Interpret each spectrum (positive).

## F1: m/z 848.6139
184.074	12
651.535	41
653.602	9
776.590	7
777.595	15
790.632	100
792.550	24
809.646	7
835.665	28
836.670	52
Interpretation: Ion formula probably C49H87NO8P+. A better scan would help confirm this. RT = 7.6 min

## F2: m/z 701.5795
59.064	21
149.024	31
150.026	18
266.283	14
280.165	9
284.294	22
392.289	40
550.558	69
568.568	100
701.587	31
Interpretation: The ion is C43H77N2O5+. This ion alone may not settle the call. RT = 7.6 min

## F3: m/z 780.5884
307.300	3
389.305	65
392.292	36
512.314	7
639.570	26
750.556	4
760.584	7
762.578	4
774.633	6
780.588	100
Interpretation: Tentatively the lipid PE O-40:5 (C45H82NO7P, [M+H]+). Estimated probability 0.52. RT = 7.6 min.
Annotated peaks: 307.300 C21H39O+; 389.305 C25H41O3+; 392.292 C20H43NO4P+; 512.314 C27H47NO6P+; 639.570 C43H75O3+; 762.578 C45H81NO6P+; 780.588 precursor

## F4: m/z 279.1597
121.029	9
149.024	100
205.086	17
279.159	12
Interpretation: Tentatively Dibutyl phthalate, CCCCOC(=O)c1ccccc1C(=O)OCCCC or a related isomer (C16H22O4, [M+H]+). Class: Benzene and substituted derivatives. Estimated probability 0.52. RT = 7.6 min.
Annotated peaks: 121.029 C7H5O2+; 149.024 C8H5O3+; 205.086 C12H13O3+; 279.159 precursor
Chance of each structure for C16H22O4 [M+H]+: Octyl hydrogen phthalate, CCCCCCCCOC(=O)c1ccccc1C(=O)O (0.30); Dibutyl phthalate, CCCCOC(=O)c1ccccc1C(=O)OCCCC (0.14); Diisobutyl phthalate, CC(C)COC(=O)c1ccccc1C(=O)OCC(C)C (0.07); MEHP, CCCCC(CC)COC(=O)c1ccccc1C(=O)O (0.03); Butyl isobutyl phthalate, CCCCOC(=O)c1ccccc1C(=O)OCC(C)C (0.03); something else (0.43)

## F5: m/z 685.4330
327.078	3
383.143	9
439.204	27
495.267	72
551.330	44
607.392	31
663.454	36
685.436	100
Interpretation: Tentatively Tris(2,4-di-tert-butylphenyl)phosphate, CC(C)(C)c1ccc(OP(=O)(Oc2ccc(C(C)(C)C)cc2C(C)(C)C)Oc2ccc(C(C)(C)C)cc2C(C)(C)C)c(C(C)(C)C)c1 (C42H63O4P, [M+Na]+). Class: Organic phosphoric acids and derivatives. Estimated probability 0.63. RT = 7.6 min.
Annotated peaks: 383.143 C22H24O4P+; 685.436 precursor
Chance of each structure for C42H63O4P [M+Na]+: Tris(2,4-di-tert-butylphenyl)phosphate, CC(C)(C)c1ccc(OP(=O)(Oc2ccc(C(C)(C)C)cc2C(C)(C)C)Oc2ccc(C(C)(C)C)cc2C(C)(C)C)c(C(C)(C)C)c1 (0.63); tris(3,5-ditert-butylphenyl) phosphate, CC(C)(C)c1cc(OP(=O)(Oc2cc(C(C)(C)C)cc(C(C)(C)C)c2)Oc2cc(C(C)(C)C)cc(C(C)(C)C)c2)cc(C(C)(C)C)c1 (0.05); something else (0.32)

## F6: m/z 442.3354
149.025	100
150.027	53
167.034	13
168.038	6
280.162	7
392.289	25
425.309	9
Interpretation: Ion formula probably C21H48NO8+. A better scan would help confirm this. RT = 7.6 min

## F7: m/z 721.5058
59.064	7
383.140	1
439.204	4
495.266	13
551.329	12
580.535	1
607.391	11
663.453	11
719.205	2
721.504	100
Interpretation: Ion formula probably C44H70N2O4P+. This ion alone may not settle the call. Estimated probability 0.84. RT = 7.5 min.
Annotated peaks: 439.204 C26H32O4P+; 495.266 C30H40O4P+; 551.329 C34H48O4P+; 607.391 C38H56O4P+; 663.453 C42H64O4P+; 721.504 precursor

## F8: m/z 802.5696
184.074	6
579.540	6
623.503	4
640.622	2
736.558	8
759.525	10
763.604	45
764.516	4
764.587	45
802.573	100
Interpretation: The ion is C45H82NNaO7P+. This ion alone may not settle the call. RT = 7.6 min

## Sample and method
Organism: Mus musculus
This injection: method: QTOF positive mode; material: retinal tissue; time: 1 year old; sex: male; genotype: ABCA1/ABCG1 double knockout, RPE specific (Tyrosinase Cre)
Project: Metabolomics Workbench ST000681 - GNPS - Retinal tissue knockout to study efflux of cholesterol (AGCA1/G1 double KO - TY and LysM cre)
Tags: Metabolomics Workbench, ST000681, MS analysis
